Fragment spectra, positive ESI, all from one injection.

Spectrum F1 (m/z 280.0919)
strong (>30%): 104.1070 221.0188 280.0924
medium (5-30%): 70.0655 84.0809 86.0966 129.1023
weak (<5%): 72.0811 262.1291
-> Tentatively Glycero-3-phosphocholine, C[N+](C)(C)CCOP(=O)([O-])OCC(O)CO (C8H20NO6P, [M+Na]+). Estimated probability 0.68. Elutes at 0.6 min.
Structure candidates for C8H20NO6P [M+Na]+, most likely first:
Glycero-3-phosphocholine, C[N+](C)(C)CCOP(=O)([O-])OCC(O)CO 0.68
beta-glycerylphosphocholine, C[N+](C)(C)CCOP(=O)([O-])OC(CO)CO 0.08
other 0.24
Annotated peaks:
70.0655 C4H8N+
84.0809 C5H10N+
86.0966 C5H12N+
104.1070 C5H14NO+
221.0188 C5H11NaO6P+
280.0924 precursor

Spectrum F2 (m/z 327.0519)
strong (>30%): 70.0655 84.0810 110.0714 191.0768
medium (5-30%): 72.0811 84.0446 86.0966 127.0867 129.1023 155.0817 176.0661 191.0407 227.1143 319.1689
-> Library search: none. Formula: undetermined. Low-mass fragments fit 110.0714 C5H8N3+, 86.0966 C5H12N+, 84.0810 C5H10N+, 84.0446 C4H6NO+, 72.0811 C4H10N+, 70.0655 C4H8N+. Possible markers: 110.0714 (histidine immonium), 84.0810 (lysine or pipecolate immonium), 70.0655 (proline immonium). Elutes at 0.6 min.

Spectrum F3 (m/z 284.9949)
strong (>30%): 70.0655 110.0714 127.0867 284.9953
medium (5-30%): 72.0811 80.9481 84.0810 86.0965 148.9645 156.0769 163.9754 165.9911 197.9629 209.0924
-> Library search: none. Formula: undetermined. Low-mass fragments fit 84.0810 C5H10N+, 72.0811 C4H10N+, 70.0655 C4H8N+. Possible markers: 70.0655 (proline immonium). Elutes at 0.6 min.

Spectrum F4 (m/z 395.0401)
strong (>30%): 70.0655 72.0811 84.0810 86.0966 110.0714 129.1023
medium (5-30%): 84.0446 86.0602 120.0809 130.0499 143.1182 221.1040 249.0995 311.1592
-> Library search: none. Formula: undetermined. Low-mass fragments fit 143.1182 C7H15N2O+, 130.0499 C5H8NO3+, 129.1023 C6H13N2O+, 120.0809 C8H10N+, 110.0714 C5H8N3+, 86.0966 C5H12N+, 86.0602 C4H8NO+, 84.0810 C5H10N+, 84.0446 C4H6NO+, 72.0811 C4H10N+, 70.0655 C4H8N+. Possible markers: 120.0809 (phenylalanine immonium), 110.0714 (histidine immonium), 86.0966 (leucine or isoleucine immonium). Elutes at 0.6 min.

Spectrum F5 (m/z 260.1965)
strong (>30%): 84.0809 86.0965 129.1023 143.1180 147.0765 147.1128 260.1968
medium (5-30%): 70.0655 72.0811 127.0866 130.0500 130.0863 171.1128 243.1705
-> [M+H]+ of C12H25N3O3; probably H-Lys-Leu-OH, CC(C)CC(NC(=O)C(N)CCCCN)C(=O)O or a near isomer. Estimated probability 0.74. Elutes at 0.6 min.
Structure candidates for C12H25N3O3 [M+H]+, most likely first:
Lysyl-Isoleucine, CCC(C)C(NC(=O)C(N)CCCCN)C(=O)O 0.09
isoleucyl-lysine, CCC(C)C(N)C(=O)NC(CCCCN)C(=O)O 0.05
H-Lys-Leu-OH, CC(C)CC(NC(=O)C(N)CCCCN)C(=O)O 0.05
6-amino-2-(2-aminohexanoylamino)hexanoic acid, CCCCC(N)C(=O)NC(CCCCN)C(=O)O 0.03
other 0.78
Annotated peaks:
70.0655 C4H8N+
72.0811 C4H10N+
84.0809 C5H10N+
86.0965 C5H12N+
127.0866 C6H11N2O+
129.1023 C6H13N2O+
130.0500 C5H8NO3+
130.0863 C6H12NO2+
143.1180 C7H15N2O+
147.0765 C5H11N2O3+
147.1128 C6H15N2O2+
171.1128 C8H15N2O2+
243.1705 C12H23N2O3+
260.1968 precursor

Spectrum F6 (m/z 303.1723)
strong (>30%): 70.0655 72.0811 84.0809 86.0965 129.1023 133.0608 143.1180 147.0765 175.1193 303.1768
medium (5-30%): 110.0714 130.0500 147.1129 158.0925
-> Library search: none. Formula: undetermined. Low-mass fragments fit 147.1129 C6H15N2O2+, 147.0765 C5H11N2O3+, 143.1180 C7H15N2O+, 130.0500 C5H8NO3+, 129.1023 C6H13N2O+, 86.0965 C5H12N+, 84.0809 C5H10N+, 72.0811 C4H10N+, 70.0655 C4H8N+. Possible markers: 86.0965 (leucine or isoleucine immonium), 84.0809 (lysine or pipecolate immonium), 70.0655 (proline immonium). Elutes at 0.6 min.

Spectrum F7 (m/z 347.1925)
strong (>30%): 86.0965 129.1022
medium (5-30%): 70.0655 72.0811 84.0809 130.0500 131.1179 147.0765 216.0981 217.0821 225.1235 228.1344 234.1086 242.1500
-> [M+H]+ of C14H26N4O6; a weak lead is Ile-Gln-Ser, CCC(C)C(N)C(=O)NC(CCC(N)=O)C(=O)NC(CO)C(=O)O or something close to it. Estimated probability 0.51. Elutes at 0.7 min.
Structure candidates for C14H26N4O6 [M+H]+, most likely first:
Ile-Gln-Ser, CCC(C)C(N)C(=O)NC(CCC(N)=O)C(=O)NC(CO)C(=O)O 0.20
Leu-Gln-Ser, CC(C)CC(N)C(=O)NC(CCC(N)=O)C(=O)NC(CO)C(=O)O 0.12
other 0.68
Annotated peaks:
70.0655 C4H8N+
72.0811 C4H10N+
84.0809 C5H10N+
86.0965 C5H12N+
129.1022 C6H13N2O+
130.0500 C5H8NO3+
131.1179 C6H15N2O+
147.0765 C5H11N2O3+
216.0981 C8H14N3O4+
217.0821 C8H13N2O5+
225.1235 C11H17N2O3+
228.1344 C10H18N3O3+
234.1086 C8H16N3O5+
242.1500 C11H20N3O3+

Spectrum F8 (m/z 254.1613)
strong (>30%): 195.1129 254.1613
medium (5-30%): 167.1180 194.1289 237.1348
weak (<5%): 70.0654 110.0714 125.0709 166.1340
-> [M+H]+ of C11H19N5O2; a weak lead is Verpacamide A, NC(N)=NCCCC1NC(=O)C2CCCN2C1=O or something close to it. Estimated probability 0.60. Elutes at 0.7 min.
Structure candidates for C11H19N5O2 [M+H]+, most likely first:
Verpacamide A, NC(N)=NCCCC1NC(=O)C2CCCN2C1=O 0.60
other 0.40
Annotated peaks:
70.0654 C4H8N+
167.1180 C9H15N2O+
194.1289 C10H16N3O+
195.1129 C10H15N2O2+
237.1348 C11H17N4O2+
254.1613 precursor

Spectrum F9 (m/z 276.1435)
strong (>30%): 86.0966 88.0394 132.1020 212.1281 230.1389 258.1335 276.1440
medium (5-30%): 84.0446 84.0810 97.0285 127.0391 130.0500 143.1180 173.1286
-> C11H19N5NaO2+; most likely C11H19N5O2 as [M+Na]+. No structure assigned. Class: Carboxylic acids and derivatives. Another ion of the same compound would help confirm this. Estimated probability 0.85. Elutes at 0.7 min.
Annotated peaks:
84.0446 C4H6NO+
84.0810 C5H10N+
86.0966 C5H12N+
88.0394 C3H6NO2+
97.0285 C5H5O2+
127.0391 C7H6NNa+•
130.0500 C6H7N2Na+•
132.1020 C6H14NO2+
143.1180 C7H15N2O+
173.1286 C8H17N2O2+
230.1389 C10H17N5Na+
258.1335 C11H17N5NaO+
276.1440 precursor

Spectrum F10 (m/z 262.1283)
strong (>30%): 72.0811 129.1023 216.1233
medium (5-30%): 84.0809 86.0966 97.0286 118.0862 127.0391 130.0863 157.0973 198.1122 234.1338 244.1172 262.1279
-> Best ion formula, uncertain: C11H20NO6+. Another ion of the same compound would help confirm this. Estimated probability 0.79. Elutes at 0.8 min.
Annotated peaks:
72.0811 C4H10N+
84.0809 C5H10N+
86.0966 C5H12N+
97.0286 C5H5O2+
118.0862 C5H12NO2+
127.0391 C6H7O3+
130.0863 C6H12NO2+
198.1122 C10H16NO3+
216.1233 C10H18NO4+
234.1338 C10H20NO5+
244.1172 C11H18NO5+
262.1279 precursor

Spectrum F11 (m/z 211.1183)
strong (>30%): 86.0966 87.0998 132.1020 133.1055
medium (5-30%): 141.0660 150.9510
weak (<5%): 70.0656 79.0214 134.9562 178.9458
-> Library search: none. Formula: undetermined. Low-mass fragments fit 141.0660 C6H9N2O2+, 132.1020 C6H14NO2+, 86.0966 C5H12N+. Possible markers: 86.0966 (leucine or isoleucine immonium). Elutes at 0.8 min.

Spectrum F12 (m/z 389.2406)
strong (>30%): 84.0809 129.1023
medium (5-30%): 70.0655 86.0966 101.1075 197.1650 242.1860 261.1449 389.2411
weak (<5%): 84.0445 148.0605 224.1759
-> [M+H]+ of C17H32N4O6; a weak lead is Lys-Ile-Glu, CCC(C)C(NC(=O)C(N)CCCCN)C(=O)NC(CCC(=O)O)C(=O)O or something close to it. Estimated probability 0.51. Elutes at 0.8 min.
Structure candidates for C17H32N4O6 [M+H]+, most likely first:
Lys-Ile-Glu, CCC(C)C(NC(=O)C(N)CCCCN)C(=O)NC(CCC(=O)O)C(=O)O 0.30
Lys-Leu-Glu, CC(C)CC(NC(=O)C(N)CCCCN)C(=O)NC(CCC(=O)O)C(=O)O 0.11
other 0.59
Annotated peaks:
70.0655 C4H8N+
84.0809 C5H10N+
86.0966 C5H12N+
101.1075 C5H13N2+
129.1023 C6H13N2O+
197.1650 C11H21N2O+
242.1860 C12H24N3O2+
261.1449 C11H21N2O5+
389.2411 precursor

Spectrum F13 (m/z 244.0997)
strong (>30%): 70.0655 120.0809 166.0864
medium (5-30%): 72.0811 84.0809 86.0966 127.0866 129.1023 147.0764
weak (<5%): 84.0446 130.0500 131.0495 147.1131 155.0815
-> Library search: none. Formula candidates: C11H18NO3S+ 0.34. Low-mass fragments fit 147.0764 C5H11N2O3+, 120.0809 C8H10N+, 86.0966 C5H12N+, 84.0809 C5H10N+, 72.0811 C4H10N+, 70.0655 C4H8N+. Possible markers: 120.0809 (phenylalanine immonium), 84.0809 (lysine or pipecolate immonium), 70.0655 (proline immonium). Elutes at 0.8 min.

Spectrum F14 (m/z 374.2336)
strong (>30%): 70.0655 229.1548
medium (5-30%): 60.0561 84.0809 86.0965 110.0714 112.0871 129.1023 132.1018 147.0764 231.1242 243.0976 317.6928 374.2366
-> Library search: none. Formula: undetermined. Low-mass fragments fit 147.0764 C5H11N2O3+, 129.1023 C6H13N2O+, 112.0871 C5H10N3+, 110.0714 C5H8N3+, 86.0965 C5H12N+, 84.0809 C5H10N+, 70.0655 C4H8N+. Possible markers: 86.0965 (leucine or isoleucine immonium), 70.0655 (proline immonium). Elutes at 0.9 min.

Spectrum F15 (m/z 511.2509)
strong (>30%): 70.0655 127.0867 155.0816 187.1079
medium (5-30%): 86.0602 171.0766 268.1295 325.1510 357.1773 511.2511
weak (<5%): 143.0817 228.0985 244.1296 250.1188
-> [M+H]+ of C22H34N6O8; a weak lead is CC(NC(=O)C1CCCN1C(=O)CNC(=O)C1CC(O)CN1C(=O)C1CCCN1C(=O)CN)C(=O)O or something close to it. Estimated probability 0.65. Elutes at 0.9 min.
Structure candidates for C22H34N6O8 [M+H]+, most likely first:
CC(NC(=O)C1CCCN1C(=O)CNC(=O)C1CC(O)CN1C(=O)C1CCCN1C(=O)CN)C(=O)O 0.65
other 0.35
Annotated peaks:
70.0655 C4H8N+
86.0602 C4H8NO+
127.0867 C6H11N2O+
155.0816 C7H11N2O2+
171.0766 C7H11N2O3+
187.1079 C8H15N2O3+
250.1188 C12H16N3O3+
268.1295 C12H18N3O4+
325.1510 C14H21N4O5+
357.1773 C15H25N4O6+
511.2511 precursor

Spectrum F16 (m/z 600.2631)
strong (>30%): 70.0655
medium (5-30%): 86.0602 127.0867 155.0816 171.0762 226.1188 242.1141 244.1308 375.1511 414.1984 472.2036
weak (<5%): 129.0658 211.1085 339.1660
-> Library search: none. Formula candidates: C23H42N3O15+ 0.23. Low-mass fragments fit 171.0762 C7H11N2O3+, 155.0816 C7H11N2O2+, 127.0867 C6H11N2O+, 86.0602 C4H8NO+, 70.0655 C4H8N+. Possible markers: 70.0655 (proline immonium). Elutes at 0.9 min.

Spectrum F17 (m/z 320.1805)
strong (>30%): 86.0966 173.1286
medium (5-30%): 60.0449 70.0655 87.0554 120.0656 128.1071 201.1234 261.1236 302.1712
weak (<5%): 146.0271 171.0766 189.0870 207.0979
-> C13H26N3O6+; most likely C13H25N3O6 as [M+H]+. No structure assigned. Estimated probability 0.97. Elutes at 0.9 min.
Structure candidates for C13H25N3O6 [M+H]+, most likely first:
Ser-Ile-Thr, CCC(C)C(NC(=O)C(N)CO)C(=O)NC(C(=O)O)C(C)O 0.30
Ser-Leu-Thr, CC(C)CC(NC(=O)C(N)CO)C(=O)NC(C(=O)O)C(C)O 0.07
other 0.63
Annotated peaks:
60.0449 C2H6NO+
70.0655 C4H8N+
86.0966 C5H12N+
87.0554 C3H7N2O+
120.0656 C4H10NO3+
128.1071 C7H14NO+
171.0766 C7H11N2O3+
173.1286 C8H17N2O2+
189.0870 C7H13N2O4+
201.1234 C9H17N2O3+
302.1712 C13H24N3O5+

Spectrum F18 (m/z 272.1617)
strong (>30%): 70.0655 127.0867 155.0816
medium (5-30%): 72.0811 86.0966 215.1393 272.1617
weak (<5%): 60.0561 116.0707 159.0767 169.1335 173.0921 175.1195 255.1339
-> [M+H]+ of C12H21N3O4; a weak lead is Gly-Pro-Val, CC(C)C(NC(=O)C1CCCN1C(=O)CN)C(=O)O or something close to it. Estimated probability 0.68. Elutes at 0.9 min.
Structure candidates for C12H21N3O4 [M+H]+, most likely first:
Gly-Pro-Val, CC(C)C(NC(=O)C1CCCN1C(=O)CN)C(=O)O 0.68
other 0.32
Annotated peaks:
70.0655 C4H8N+
72.0811 C4H10N+
86.0966 C5H12N+
127.0867 C6H11N2O+
155.0816 C7H11N2O2+
215.1393 C10H19N2O3+
272.1617 precursor

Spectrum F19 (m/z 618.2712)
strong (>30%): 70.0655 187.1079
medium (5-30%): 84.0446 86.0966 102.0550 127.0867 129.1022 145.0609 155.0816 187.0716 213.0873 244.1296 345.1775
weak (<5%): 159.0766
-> Best ion formula, uncertain: C24H40N7O12+. Estimated probability 0.61. Elutes at 0.9 min.
Annotated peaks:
70.0655 C4H8N+
84.0446 C4H6NO+
86.0966 C5H12N+
102.0550 C4H8NO2+
127.0867 C6H11N2O+
129.1022 C6H13N2O+
145.0609 C5H9N2O3+
155.0816 C7H11N2O2+
159.0766 C6H11N2O3+
187.0716 C7H11N2O4+
187.1079 C8H15N2O3+
213.0873 C9H13N2O4+

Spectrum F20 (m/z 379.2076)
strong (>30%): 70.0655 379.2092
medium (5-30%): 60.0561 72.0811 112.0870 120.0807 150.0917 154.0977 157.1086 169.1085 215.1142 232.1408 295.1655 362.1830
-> [M+H]+ of C17H26N6O4; probably Arg-Gly-Phe, NC(N)=NCCCC(N)C(=O)NCC(=O)NC(Cc1ccccc1)C(=O)O or a near isomer. Estimated probability 0.72. Elutes at 0.9 min.
Structure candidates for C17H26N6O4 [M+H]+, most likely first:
Arg-Gly-Phe, NC(N)=NCCCC(N)C(=O)NCC(=O)NC(Cc1ccccc1)C(=O)O 0.72
other 0.28
Annotated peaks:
70.0655 C4H8N+
72.0811 C4H10N+
112.0870 C5H10N3+
120.0807 C8H10N+
150.0917 C9H12NO+
154.0977 C7H12N3O+
157.1086 C6H13N4O+
169.1085 C7H13N4O+
215.1142 C8H15N4O3+
232.1408 C8H18N5O3+
362.1830 C17H24N5O4+
379.2092 precursor

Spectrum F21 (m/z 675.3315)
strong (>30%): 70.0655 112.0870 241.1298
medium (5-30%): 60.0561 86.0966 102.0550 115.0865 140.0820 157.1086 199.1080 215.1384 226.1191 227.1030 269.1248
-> [M+H]+ of C27H46N8O12; a weak lead is CC(C)CC(NC(=O)C(CCC(=O)O)NC(=O)C(N)CCCN=C(N)N)C(=O)NC(CCC(=O)O)C(=O)NC(CCC(=O)O)C(=O)O or something close to it. Class: Polypeptides. Estimated probability 0.50. Elutes at 1.0 min.
Annotated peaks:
70.0655 C4H8N+
86.0966 C5H12N+
102.0550 C4H8NO2+
112.0870 C5H10N3+
115.0865 C5H11N2O+
140.0820 C6H10N3O+
157.1086 C6H13N4O+
199.1080 C9H15N2O3+
215.1384 C10H19N2O3+
226.1191 C10H16N3O3+
227.1030 C10H15N2O4+
241.1298 C10H17N4O3+

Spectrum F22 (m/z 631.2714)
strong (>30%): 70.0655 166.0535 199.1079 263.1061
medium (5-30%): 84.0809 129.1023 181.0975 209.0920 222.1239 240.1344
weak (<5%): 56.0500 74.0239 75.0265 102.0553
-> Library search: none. Formula: undetermined. Low-mass fragments fit 129.1023 C6H13N2O+, 84.0809 C5H10N+, 70.0655 C4H8N+. Possible markers: 70.0655 (proline immonium). Elutes at 1.0 min.

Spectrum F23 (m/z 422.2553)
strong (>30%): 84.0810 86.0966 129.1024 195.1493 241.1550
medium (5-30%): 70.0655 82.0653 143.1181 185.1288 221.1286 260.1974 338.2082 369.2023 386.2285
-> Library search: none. Formula: undetermined. Low-mass fragments fit 143.1181 C7H15N2O+, 129.1024 C6H13N2O+, 86.0966 C5H12N+, 84.0810 C5H10N+, 82.0653 C5H8N+, 70.0655 C4H8N+. Possible markers: 86.0966 (leucine or isoleucine immonium), 84.0810 (lysine or pipecolate immonium), 70.0655 (proline immonium). Elutes at 1.0 min.

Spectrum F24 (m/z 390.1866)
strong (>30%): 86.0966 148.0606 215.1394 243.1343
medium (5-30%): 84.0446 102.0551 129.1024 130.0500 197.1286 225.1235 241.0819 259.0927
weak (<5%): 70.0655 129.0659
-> [M+H]+ of C16H27N3O8; a weak lead is Leu-Glu-Glu, CC(C)CC(N)C(=O)NC(CCC(=O)O)C(=O)NC(CCC(=O)O)C(=O)O or something close to it. Class: Polypeptides. Estimated probability 0.52. Elutes at 1.0 min.
Structure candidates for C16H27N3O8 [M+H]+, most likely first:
Leu-Glu-Glu, CC(C)CC(N)C(=O)NC(CCC(=O)O)C(=O)NC(CCC(=O)O)C(=O)O 0.40
Ile-Glu-Glu, CCC(C)C(N)C(=O)NC(CCC(=O)O)C(=O)NC(CCC(=O)O)C(=O)O 0.06
other 0.54
Annotated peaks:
84.0446 C4H6NO+
86.0966 C5H12N+
102.0551 C4H8NO2+
129.0659 C5H9N2O2+
129.1024 C6H13N2O+
130.0500 C5H8NO3+
148.0606 C5H10NO4+
197.1286 C10H17N2O2+
215.1394 C10H19N2O3+
225.1235 C11H17N2O3+
241.0819 C10H13N2O5+
243.1343 C11H19N2O4+
259.0927 C10H15N2O6+

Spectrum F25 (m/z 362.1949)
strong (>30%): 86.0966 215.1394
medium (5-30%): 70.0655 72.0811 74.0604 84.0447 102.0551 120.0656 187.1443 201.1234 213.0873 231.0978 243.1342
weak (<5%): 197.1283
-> [M+H]+ of C15H27N3O7; a weak lead is Leu-Thr-Glu, CC(C)CC(N)C(=O)NC(C(=O)NC(CCC(=O)O)C(=O)O)C(C)O or something close to it. Estimated probability 0.51. Elutes at 1.0 min.
Structure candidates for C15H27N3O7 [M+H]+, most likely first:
Leu-Glu-Thr, CC(C)CC(N)C(=O)NC(CCC(=O)O)C(=O)NC(C(=O)O)C(C)O 0.09
Ile-Glu-Thr, CCC(C)C(N)C(=O)NC(CCC(=O)O)C(=O)NC(C(=O)O)C(C)O 0.05
Leu-Thr-Glu, CC(C)CC(N)C(=O)NC(C(=O)NC(CCC(=O)O)C(=O)O)C(C)O 0.04
other 0.82
Annotated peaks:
70.0655 C4H8N+
72.0811 C4H10N+
74.0604 C3H8NO+
84.0447 C4H6NO+
86.0966 C5H12N+
102.0551 C4H8NO2+
120.0656 C4H10NO3+
187.1443 C9H19N2O2+
197.1283 C10H17N2O2+
201.1234 C9H17N2O3+
213.0873 C9H13N2O4+
215.1394 C10H19N2O3+
231.0978 C9H15N2O5+
243.1342 C11H19N2O4+

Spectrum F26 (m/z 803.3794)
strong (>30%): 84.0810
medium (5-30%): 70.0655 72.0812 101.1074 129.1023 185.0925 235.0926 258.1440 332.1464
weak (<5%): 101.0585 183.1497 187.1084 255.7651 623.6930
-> C33H55N8O15+; most likely C33H54N8O15 as [M+H]+. No structure assigned. Estimated probability 0.83. Elutes at 1.0 min.
Structure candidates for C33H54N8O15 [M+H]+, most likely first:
CC(C)C(NC(=O)C(CC(=O)O)NC(=O)C(CCC(=O)O)NC(=O)C(N)CCCCN)C(=O)N1CCCC1C(=O)NC(CO)C(=O)NC(CCC(=O)O)C(=O)O (in silico) 0.20
other 0.80
Annotated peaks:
70.0655 C4H8N+
72.0812 C4H10N+
84.0810 C5H10N+
101.1074 C5H13N2+
129.1023 C6H13N2O+
183.1497 C10H19N2O+
185.0925 C8H13N2O3+
187.1084 C8H15N2O3+
235.0926 C8H15N2O6+

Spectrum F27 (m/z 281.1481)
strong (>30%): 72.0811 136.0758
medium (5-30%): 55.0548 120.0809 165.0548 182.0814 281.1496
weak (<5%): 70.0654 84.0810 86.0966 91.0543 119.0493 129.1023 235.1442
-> C14H21N2O4+; most likely C14H20N2O4 as [M+H]+. No structure assigned. Estimated probability 0.77. Elutes at 1.1 min.
Annotated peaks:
55.0548 C4H7+
72.0811 C4H10N+
119.0493 C8H7O+
120.0809 C8H10N+
136.0758 C8H10NO+
165.0548 C9H9O3+
182.0814 C9H12NO3+
281.1496 precursor

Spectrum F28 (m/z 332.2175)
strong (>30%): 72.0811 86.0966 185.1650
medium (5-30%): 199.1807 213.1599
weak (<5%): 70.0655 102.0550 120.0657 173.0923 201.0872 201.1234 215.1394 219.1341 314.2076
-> C15H30N3O5+; most likely C15H29N3O5 as [M+H]+. No structure assigned. Class: Polypeptides. Estimated probability 0.98. Elutes at 1.1 min.
Structure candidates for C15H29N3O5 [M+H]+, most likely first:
Ile-Ile-Ser, CCC(C)C(N)C(=O)NC(C(=O)NC(CO)C(=O)O)C(C)CC 0.09
Ile-Leu-Ser, CCC(C)C(N)C(=O)NC(CC(C)C)C(=O)NC(CO)C(=O)O 0.08
Leu-Ile-Ser, CCC(C)C(NC(=O)C(N)CC(C)C)C(=O)NC(CO)C(=O)O 0.07
Leu-Leu-Ser, CC(C)CC(N)C(=O)NC(CC(C)C)C(=O)NC(CO)C(=O)O 0.05
other 0.71
Annotated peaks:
72.0811 C4H10N+
86.0966 C5H12N+
185.1650 C10H21N2O+
199.1807 C11H23N2O+
201.0872 C8H13N2O4+
213.1599 C11H21N2O2+
215.1394 C10H19N2O3+

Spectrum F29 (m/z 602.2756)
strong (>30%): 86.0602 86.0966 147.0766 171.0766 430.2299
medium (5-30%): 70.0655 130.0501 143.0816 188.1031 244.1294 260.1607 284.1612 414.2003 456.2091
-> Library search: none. Formula: undetermined. Low-mass fragments fit 171.0766 C7H11N2O3+, 147.0766 C5H11N2O3+, 143.0816 C6H11N2O2+, 130.0501 C5H8NO3+, 86.0966 C5H12N+, 86.0602 C4H8NO+, 70.0655 C4H8N+. Possible markers: 86.0966 (leucine or isoleucine immonium). Elutes at 1.1 min.

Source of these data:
MS platform: Q Exactive
Preparation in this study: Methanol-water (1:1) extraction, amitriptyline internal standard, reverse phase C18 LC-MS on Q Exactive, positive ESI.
Medium: diluted BHI
Treatment: phloretin
Method: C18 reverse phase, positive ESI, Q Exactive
Run type: medium control
Setting: anaerobic
Time: 0 h
Extract: methanol-water (1:1)
Study: Bacteroides thetaiotaomicron
MassIVE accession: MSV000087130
